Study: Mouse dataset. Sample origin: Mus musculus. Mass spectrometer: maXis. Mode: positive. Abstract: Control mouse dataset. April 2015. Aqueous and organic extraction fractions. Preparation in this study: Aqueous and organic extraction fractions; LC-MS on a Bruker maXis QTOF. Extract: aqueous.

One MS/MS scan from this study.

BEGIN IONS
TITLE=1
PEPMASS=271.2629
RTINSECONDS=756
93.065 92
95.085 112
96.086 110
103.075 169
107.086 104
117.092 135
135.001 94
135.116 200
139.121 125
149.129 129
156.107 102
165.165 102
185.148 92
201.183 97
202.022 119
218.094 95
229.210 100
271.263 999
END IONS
Composition C17H35O2+; not identified further.
